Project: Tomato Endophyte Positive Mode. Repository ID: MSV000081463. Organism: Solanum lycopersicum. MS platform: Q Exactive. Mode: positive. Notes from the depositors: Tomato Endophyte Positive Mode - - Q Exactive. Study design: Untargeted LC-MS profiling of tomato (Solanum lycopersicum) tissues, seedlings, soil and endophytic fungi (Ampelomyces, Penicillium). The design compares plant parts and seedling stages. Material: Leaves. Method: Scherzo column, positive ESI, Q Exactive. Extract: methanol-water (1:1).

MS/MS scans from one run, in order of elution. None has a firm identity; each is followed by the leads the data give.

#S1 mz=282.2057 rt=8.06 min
87.0441 / 8 (C4H7O2+)
135.1167 / 2
136.0618 / 3
137.0661 / 2
152.1434 / 12 (C10H18N+)
166.0723 / 3
166.0865 / 3
196.1332 / 4
238.1801 / 100 (C14H24NO2+)
282.2057 / 72 (C16H28NO3+ precursor)
Best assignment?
Tentative composition C16H28NO3+.

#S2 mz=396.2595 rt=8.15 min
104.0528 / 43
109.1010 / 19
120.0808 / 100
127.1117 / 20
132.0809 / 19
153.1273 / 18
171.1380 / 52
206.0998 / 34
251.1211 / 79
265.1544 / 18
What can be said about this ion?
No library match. No formula scored well. Low-mass fragments fit 171.1380 C10H19O2+, 153.1273 C10H17O+, 132.0809 C9H10N+, 127.1117 C8H15O+, 120.0808 C8H10N+, 109.1010 C8H13+. Commonly read as 120.0808 (phenylalanine immonium), though other structures fit.

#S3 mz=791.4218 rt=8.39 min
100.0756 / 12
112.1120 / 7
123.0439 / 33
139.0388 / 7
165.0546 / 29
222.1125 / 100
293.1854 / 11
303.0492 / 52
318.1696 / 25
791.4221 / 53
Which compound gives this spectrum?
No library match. No formula scored well. Low-mass fragments fit 139.0388 C7H7O3+, 123.0439 C7H7O2+, 112.1120 C7H14N+, 100.0756 C5H10NO+.
